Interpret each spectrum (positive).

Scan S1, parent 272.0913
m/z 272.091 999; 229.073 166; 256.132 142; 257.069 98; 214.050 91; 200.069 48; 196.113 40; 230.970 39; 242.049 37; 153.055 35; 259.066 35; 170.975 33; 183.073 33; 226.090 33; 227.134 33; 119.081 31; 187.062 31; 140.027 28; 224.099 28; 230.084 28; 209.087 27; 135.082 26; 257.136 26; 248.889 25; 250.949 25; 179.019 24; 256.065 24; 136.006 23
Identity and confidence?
Likely formula C15H13NO4 ([M+H]+, ion C15H14NO4+). Observed at 4.5 min.

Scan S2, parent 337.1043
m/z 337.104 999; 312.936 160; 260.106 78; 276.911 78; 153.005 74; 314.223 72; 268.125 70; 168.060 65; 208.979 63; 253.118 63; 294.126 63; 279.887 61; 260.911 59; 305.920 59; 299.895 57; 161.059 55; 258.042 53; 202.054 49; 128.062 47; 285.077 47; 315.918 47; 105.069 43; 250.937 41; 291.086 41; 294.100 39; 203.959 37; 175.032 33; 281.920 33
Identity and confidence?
Ion formula probably C18H18NaO5+. This ion alone may not settle the call. Observed at 4.5 min.

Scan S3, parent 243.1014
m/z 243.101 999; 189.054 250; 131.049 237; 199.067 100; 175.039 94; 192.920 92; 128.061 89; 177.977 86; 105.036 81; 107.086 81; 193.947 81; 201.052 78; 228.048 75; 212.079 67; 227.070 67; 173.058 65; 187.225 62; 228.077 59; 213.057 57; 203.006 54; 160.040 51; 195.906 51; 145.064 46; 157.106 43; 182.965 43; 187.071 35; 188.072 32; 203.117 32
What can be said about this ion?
Likely formula C15H14O3 ([M+H]+, ion C15H15O3+). Observed at 4.5 min.

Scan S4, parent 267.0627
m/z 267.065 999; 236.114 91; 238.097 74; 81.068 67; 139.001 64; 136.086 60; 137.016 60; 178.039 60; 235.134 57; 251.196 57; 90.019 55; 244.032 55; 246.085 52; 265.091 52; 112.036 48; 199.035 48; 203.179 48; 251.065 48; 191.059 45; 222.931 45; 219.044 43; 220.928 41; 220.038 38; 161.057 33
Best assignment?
Ion formula C14H12NaO4+; adduct and structure open. This ion alone may not settle the call. Observed at 4.6 min.

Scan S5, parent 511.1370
m/z 267.063 999; 285.073 374; 268.066 184; 265.083 83 <C15H14NaO3+>; 282.065 67; 395.099 54; 404.098 38; 308.087 33; 245.085 29; 286.079 27; 267.015 26; 319.049 22; 273.061 18; 269.078 18; 203.033 18; 291.073 18; 266.088 17; 246.080 17; 405.102 15; 267.151 15; 287.076 14; 386.087 13; 509.132 12; 286.046 12; 261.115 11; 287.121 10; 350.962 10; 501.668 10
What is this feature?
Ion formula probably C28H24NaO8+. Observed at 4.6 min.

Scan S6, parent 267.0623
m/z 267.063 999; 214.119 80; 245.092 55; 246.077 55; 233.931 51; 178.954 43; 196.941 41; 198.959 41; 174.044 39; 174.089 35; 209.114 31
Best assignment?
Ion formula C14H12NaO4+; adduct and structure open. This ion alone may not settle the call. Observed at 4.6 min.

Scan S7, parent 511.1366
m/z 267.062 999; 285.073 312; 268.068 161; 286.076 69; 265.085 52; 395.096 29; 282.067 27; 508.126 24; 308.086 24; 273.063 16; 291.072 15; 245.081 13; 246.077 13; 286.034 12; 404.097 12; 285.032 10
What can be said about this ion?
Ion formula probably C28H24NaO8+. Observed at 4.6 min.

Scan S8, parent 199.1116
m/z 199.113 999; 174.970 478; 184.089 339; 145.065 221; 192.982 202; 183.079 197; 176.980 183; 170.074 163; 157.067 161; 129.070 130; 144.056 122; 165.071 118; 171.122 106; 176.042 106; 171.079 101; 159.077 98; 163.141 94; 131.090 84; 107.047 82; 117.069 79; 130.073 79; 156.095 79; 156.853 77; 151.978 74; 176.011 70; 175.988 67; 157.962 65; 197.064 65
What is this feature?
Ion formula probably C14H15O+. Observed at 4.7 min.

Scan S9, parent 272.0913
m/z 257.067 999; 272.091 725 <C15H14NO4+ precursor>; 242.045 166 <C13H8NO4+ (loss of C2H6)>; 214.049 154 <C12H8NO3+ (loss of C3H6O)>; 258.071 116; 211.062 80; 239.049 68; 257.024 47; 226.123 46; 266.917 31; 229.075 28; 213.052 21; 233.026 21; 203.079 21; 152.941 20; 116.002 19; 164.053 19; 248.936 19; 259.048 19; 119.038 18; 243.047 18; 93.047 17; 185.054 17; 263.078 16; 141.071 15; 194.061 15; 203.061 15; 222.073 15
Identity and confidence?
Ion formula probably C15H14NO4+. A better scan would help confirm this. Observed at 4.7 min.

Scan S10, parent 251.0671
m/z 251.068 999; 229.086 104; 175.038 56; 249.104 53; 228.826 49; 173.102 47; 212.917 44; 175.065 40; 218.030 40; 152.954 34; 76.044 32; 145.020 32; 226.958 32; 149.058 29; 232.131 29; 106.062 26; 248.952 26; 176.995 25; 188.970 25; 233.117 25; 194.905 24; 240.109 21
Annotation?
Ion formula C14H12NaO3+; adduct and structure open. This ion alone may not settle the call. Observed at 4.7 min.

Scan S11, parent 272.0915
m/z 257.067 999; 272.091 914 <C15H14NO4+ precursor>; 214.047 258; 229.092 173; 241.055 144; 259.072 144; 229.072 133; 258.070 133; 238.106 125; 135.045 122 <C8H7O2+>; 242.044 114 <C13H8NO4+ (loss of C2H6)>; 147.048 100; 159.043 96 <C10H7O2+>; 209.958 96; 213.039 96; 240.025 96; 243.052 92; 241.998 88; 250.312 88; 263.066 88; 211.069 85; 170.218 81; 256.060 77 <C14H10NO4+ (loss of CH4)>; 239.055 74; 261.972 74; 269.112 74; 269.018 70; 230.990 66
What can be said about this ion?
Likely formula C15H13NO4 ([M+H]+, ion C15H14NO4+). A better scan would help confirm this. Observed at 4.7 min.

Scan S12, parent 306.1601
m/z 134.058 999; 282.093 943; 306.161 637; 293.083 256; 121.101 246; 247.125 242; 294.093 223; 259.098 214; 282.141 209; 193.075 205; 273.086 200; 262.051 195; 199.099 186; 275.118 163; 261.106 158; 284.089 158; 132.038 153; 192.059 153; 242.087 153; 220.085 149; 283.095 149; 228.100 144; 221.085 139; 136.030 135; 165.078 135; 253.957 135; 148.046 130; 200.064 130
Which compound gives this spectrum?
Ion formula probably C19H20N3O+. A better scan would help confirm this. Some main peaks are unassigned, so the spectrum may be mixed. Observed at 4.8 min.

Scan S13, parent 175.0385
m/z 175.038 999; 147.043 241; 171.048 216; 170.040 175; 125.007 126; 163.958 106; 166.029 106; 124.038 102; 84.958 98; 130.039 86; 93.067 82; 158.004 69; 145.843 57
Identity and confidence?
Ion formula C10H7O3+; adduct and structure open. A better scan would help confirm this. Observed at 4.8 min.

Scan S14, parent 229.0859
m/z 229.086 999 <C14H13O3+ precursor>; 175.038 390 <C10H7O3+ (loss of C4H6)>; 187.038 94 <C11H7O3+ (loss of C3H6)>; 201.057 75; 147.044 66 <C9H7O2+ (loss of C5H6O)>; 131.051 64; 184.085 49; 188.042 46; 214.057 38; 213.054 36 <C13H9O3+ (loss of CH4)>; 159.044 34 <C10H7O2+ (loss of C4H6O)>; 201.092 33 <C13H13O2+ (loss of CO)>; 116.060 31; 163.936 31; 145.103 31; 185.061 31 <C12H9O2+ (loss of C2H4O)>; 156.090 30; 207.120 25; 176.035 22; 142.078 20; 157.064 20 <C11H9O+ (loss of C3H4O2)>; 189.059 20; 211.077 20 <C14H11O2+ (loss of H2O)>; 84.981 18; 143.044 18; 187.078 17; 193.024 17; 137.095 17
Best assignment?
Likely formula C14H12O3 ([M+H]+, ion C14H13O3+). Class: Coumarins and derivatives. Observed at 4.8 min.
Ranked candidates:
- 0.07 angenomalin, C=C(C)C1Cc2c(ccc3ccc(=O)oc23)O1 as [M+H]+
- 0.07 2-prop-1-en-2-yl-2,3-dihydrofuro[2,3-g]chromen-6-one, C=C(C)C1Cc2cc3oc(=O)ccc3cc2O1 as [M+H]+
- 0.05 Marmesin, CC(C)(O)C1Cc2cc3ccc(=O)oc3cc2O1 as [M+H-H2O]+
- 0.81 not listed

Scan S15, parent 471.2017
m/z 471.201 999 <C26H31O8+ precursor>; 425.197 466 <C25H29O6+ (loss of CH2O2)>; 161.059 463 <C10H9O2+>; 213.090 201 <C14H13O2+>; 426.195 176; 427.208 157 <C25H31O6+ (loss of CO2)>; 205.049 106 <C11H9O4+>; 187.076 92 <C12H11O2+>; 175.117 87; 143.088 71; 129.070 63 <C10H9+>; 337.218 63 <C23H29O2+>; 145.069 62; 215.109 60; 105.072 56; 171.123 56; 230.101 56; 429.187 56 <C24H29O7+ (loss of C2H2O)>; 453.199 56; 371.196 51; 271.092 49; 277.168 49; 371.922 49; 149.101 48; 179.068 45; 371.122 45; 395.056 45; 423.915 45
Which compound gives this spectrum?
[M+H]+ of C26H30O8; probably Limonin, CC1(C)OC2CC(=O)OCC23C1CC(=O)C1(C)C3CCC2(C)C(c3ccoc3)OC(=O)C3OC321 or a near isomer. Observed at 4.9 min.
Ranked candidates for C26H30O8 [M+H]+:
- 0.34 Limonin, CC1(C)OC2CC(=O)OCC23C1CC(=O)C1(C)C3CCC2(C)C(c3ccoc3)OC(=O)C3OC321
- 0.08 CC1(O)CC2CC(=O)OCC23C1CC(=O)C1(C)C3CCC2(C)C(c3ccoc3)OC(=O)C3OC321
- 0.06 CC1(C)OC2CC(=O)OCC23C1CC(=O)C1(C)C3CCC2(C)C(c3ccco3)OC(=O)C3OC321
- 0.04 CC1(C)OC2CCC(=O)OC23C1CC(=O)C1(C)C3CCC2(C)C(c3ccoc3)OC(=O)C3OC321
- 0.48 not listed

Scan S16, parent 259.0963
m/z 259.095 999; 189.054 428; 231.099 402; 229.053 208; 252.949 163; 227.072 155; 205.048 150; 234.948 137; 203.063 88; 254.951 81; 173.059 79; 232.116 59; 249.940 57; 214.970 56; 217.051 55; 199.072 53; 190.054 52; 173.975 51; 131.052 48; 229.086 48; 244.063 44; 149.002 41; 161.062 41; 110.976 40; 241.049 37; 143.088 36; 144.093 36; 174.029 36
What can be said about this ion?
Likely formula C15H14O4 ([M+H]+, ion C15H15O4+). Observed at 4.9 min.

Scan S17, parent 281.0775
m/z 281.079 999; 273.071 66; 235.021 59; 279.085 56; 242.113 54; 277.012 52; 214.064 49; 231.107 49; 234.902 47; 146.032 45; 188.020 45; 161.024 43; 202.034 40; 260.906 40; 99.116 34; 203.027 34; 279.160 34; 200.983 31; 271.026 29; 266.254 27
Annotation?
Ion formula probably C15H14NaO4+. This ion alone may not settle the call. Observed at 4.9 min.

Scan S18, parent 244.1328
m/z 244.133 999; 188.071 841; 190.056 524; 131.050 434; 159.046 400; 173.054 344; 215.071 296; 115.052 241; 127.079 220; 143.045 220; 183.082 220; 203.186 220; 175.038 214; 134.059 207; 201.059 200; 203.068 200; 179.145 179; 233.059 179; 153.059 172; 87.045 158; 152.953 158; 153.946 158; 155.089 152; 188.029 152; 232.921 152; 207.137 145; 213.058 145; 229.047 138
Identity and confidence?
Ion formula probably C15H18NO2+. Observed at 4.9 min.

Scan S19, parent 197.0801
m/z 197.081 999 <C10H13O4+ precursor>; 179.071 353 <C10H11O3+ (loss of H2O)>; 151.074 180 <C9H11O2+ (loss of CH2O2)>; 174.973 79; 155.070 78 <C8H11O3+ (loss of C2H2O)>; 179.049 42; 133.060 38; 158.006 29; 192.984 28; 136.053 27; 180.072 24; 170.042 22; 137.056 21; 119.053 20; 79.051 17; 167.034 17 <C8H7O4+ (loss of C2H6)>; 176.041 16; 166.818 15; 116.975 15; 156.975 12; 164.011 12; 164.046 12; 123.073 11; 141.074 11; 167.969 11; 161.057 11; 182.059 11; 192.961 10
What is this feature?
Likely formula C10H12O4 ([M+H]+, ion C10H13O4+). A better scan would help confirm this. Observed at 4.9 min.
Ranked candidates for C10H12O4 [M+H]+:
- 0.12 Xanthoxylin, COc1cc(O)c(C(C)=O)c(OC)c1
- 0.07 COc1cc(O)c(C(C)=O)c(O)c1C
- 0.07 Ebracteolata cpd B, COc1cc(O)c(C)c(O)c1C(C)=O
- 0.05 2',6'-Dimethoxy-4'-hydroxyacetophenone, COc1cc(O)cc(OC)c1C(C)=O
- 0.03 COc1cc(C)c(O)c(O)c1C(C)=O (in silico)
- 0.66 not listed

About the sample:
Sample origin: Citrus sinensis
Instrument: maXis 4G
Preparation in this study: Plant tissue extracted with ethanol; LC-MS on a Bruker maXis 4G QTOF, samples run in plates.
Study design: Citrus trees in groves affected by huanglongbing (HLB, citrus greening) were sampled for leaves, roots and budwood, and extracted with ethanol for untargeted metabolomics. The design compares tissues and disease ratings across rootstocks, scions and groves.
Material: Roots
Strain: Parson Brown
Hlb disease rating: 3.5
Genotype: rootstock: Sour Orange
Health: Sick
Project: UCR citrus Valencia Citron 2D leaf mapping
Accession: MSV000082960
